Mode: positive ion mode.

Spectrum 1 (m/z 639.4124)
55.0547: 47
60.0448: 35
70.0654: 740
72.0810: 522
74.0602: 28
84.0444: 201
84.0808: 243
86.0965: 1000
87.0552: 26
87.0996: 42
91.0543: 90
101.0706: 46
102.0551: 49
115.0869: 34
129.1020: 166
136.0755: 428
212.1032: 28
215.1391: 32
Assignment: Tentative formulas, best first: C34H60N2O7P+, score 0.11. Retention 4.3 min.

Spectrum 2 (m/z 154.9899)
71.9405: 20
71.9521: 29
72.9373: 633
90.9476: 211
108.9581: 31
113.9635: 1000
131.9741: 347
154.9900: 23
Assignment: Reads as inorganic or metal-containing ion. Retention 4.8 min.

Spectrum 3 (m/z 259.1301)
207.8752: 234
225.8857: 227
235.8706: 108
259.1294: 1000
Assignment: Reads as inorganic or metal-containing ion. Retention 5.2 min.

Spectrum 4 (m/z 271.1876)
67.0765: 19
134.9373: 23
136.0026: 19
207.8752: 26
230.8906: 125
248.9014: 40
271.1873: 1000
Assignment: Reads as inorganic or metal-containing ion. This scan alone may not settle the call. Retention 4.6 min.

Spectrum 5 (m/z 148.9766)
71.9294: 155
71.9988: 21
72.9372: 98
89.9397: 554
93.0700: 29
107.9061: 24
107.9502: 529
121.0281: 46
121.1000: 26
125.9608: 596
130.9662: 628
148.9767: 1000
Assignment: Reads as inorganic or metal-containing ion. Retention 4.5 min.

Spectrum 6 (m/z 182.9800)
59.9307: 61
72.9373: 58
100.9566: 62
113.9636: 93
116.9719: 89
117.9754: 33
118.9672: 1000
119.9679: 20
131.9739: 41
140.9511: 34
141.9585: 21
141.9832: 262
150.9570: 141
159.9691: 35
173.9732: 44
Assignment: Reads as inorganic or metal-containing ion. Retention 5.3 min.

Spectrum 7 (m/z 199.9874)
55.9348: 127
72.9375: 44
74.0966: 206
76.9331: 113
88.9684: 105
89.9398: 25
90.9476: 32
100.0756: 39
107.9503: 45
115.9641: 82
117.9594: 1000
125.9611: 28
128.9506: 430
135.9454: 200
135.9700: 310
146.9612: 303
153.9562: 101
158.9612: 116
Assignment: Reads as inorganic or metal-containing ion. Retention 4.7 min.

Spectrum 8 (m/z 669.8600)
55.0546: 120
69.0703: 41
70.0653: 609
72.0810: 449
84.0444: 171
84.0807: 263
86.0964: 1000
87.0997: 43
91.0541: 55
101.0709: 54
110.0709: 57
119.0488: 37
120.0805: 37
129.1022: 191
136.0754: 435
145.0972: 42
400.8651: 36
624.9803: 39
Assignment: No annotation. Retention 4.4 min.

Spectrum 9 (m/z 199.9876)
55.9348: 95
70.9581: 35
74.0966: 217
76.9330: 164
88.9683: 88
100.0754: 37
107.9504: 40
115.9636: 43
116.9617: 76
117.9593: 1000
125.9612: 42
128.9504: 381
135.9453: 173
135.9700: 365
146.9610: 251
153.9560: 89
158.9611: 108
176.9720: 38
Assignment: Reads as inorganic or metal-containing ion. Retention 5.2 min.

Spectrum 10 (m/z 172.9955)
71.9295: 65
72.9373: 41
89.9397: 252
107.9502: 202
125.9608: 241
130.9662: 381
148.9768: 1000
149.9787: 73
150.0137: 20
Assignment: Reads as inorganic or metal-containing ion. Retention 4.3 min.

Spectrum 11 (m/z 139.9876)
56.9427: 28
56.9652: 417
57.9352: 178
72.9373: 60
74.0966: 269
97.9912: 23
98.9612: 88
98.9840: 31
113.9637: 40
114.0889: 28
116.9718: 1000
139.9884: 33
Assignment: Reads as inorganic or metal-containing ion. Retention 5.1 min.

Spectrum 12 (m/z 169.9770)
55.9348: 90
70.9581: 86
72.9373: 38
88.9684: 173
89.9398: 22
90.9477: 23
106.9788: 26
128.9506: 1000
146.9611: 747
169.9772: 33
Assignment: Reads as inorganic or metal-containing ion. Retention 4.8 min.

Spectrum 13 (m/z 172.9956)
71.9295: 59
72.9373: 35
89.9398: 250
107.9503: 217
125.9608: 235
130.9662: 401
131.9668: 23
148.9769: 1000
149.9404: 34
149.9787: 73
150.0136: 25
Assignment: Reads as inorganic or metal-containing ion. Retention 4.8 min.

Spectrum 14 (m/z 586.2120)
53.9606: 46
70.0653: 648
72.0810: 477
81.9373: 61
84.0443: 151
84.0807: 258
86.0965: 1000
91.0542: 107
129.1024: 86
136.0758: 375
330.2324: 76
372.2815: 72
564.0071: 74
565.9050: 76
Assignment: No annotation. Retention 4.4 min.

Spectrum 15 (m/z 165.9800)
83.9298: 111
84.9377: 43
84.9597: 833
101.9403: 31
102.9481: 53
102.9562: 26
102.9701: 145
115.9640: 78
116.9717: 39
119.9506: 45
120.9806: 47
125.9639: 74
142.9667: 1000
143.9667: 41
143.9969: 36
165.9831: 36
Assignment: Reads as inorganic or metal-containing ion. Retention 4.9 min.

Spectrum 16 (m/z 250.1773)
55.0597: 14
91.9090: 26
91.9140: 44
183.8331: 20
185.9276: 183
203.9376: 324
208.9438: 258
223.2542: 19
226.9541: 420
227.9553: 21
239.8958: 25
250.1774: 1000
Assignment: Reads as inorganic or metal-containing ion. Retention 4.7 min.

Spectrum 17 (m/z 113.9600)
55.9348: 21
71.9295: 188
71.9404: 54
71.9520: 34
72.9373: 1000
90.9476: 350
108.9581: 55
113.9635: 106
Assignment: Reads as inorganic or metal-containing ion. Retention 4.3 min.

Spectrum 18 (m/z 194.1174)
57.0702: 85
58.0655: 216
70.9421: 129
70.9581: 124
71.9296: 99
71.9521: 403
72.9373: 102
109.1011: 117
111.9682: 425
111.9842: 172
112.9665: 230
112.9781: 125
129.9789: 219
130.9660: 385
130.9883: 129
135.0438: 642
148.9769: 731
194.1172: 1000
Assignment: Composition C11H16NO2+; not identified further. Much of the strong signal is not assigned to this ion. Retention 4.8 min.

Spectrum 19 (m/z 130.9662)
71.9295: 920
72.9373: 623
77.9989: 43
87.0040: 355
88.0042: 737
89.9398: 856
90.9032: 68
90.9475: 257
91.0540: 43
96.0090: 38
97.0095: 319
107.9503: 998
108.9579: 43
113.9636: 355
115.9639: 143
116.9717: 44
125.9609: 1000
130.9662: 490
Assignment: Probably not a sample metabolite as such: iron adduct ion, FeC2H5NO2+. Retention 5.1 min.

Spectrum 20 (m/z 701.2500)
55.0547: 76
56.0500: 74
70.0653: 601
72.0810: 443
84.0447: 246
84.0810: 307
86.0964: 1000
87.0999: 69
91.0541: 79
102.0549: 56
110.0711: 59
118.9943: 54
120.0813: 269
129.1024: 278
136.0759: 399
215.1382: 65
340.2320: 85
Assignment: Tentative formulas, best first: C38H37F3N4O4P+, score 0.45; C41H36F2N4O3P+, score 0.35. Retention 4.3 min.

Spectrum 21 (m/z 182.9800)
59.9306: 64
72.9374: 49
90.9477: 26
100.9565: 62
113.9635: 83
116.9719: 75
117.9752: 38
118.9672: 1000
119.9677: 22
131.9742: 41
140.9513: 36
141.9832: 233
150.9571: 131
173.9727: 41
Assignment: Reads as inorganic or metal-containing ion. Retention 4.8 min.

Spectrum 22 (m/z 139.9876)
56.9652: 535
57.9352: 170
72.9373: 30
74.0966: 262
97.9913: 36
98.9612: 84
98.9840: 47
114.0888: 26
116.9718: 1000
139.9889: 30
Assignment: Reads as inorganic or metal-containing ion. Retention 4.6 min.

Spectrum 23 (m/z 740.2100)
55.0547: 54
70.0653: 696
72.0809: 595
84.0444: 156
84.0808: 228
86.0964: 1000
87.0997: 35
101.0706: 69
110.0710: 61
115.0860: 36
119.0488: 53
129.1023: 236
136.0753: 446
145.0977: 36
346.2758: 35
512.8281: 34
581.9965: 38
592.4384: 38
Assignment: No annotation. Retention 4.3 min.

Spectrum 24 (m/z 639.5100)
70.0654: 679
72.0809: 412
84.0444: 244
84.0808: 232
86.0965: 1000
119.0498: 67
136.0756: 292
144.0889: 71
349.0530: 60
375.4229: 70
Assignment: Tentative formulas, best first: C40H67N2O4+, score 0.13. Retention 4.4 min.

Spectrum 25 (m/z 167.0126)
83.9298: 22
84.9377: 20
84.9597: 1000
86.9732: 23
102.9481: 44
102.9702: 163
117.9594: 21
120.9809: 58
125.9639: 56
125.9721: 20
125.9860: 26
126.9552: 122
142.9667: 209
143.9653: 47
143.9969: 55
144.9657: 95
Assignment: Reads as inorganic or metal-containing ion. Retention 4.8 min.

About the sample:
Organism: Mus musculus
Mass spectrometer: Q Exactive
Run details: extract: methanol-water (1:1); material: uterus; method: C18 reverse phase, positive ESI, Q Exactive; sex: female
Study: ABX 3D Mouse Plates 17-21
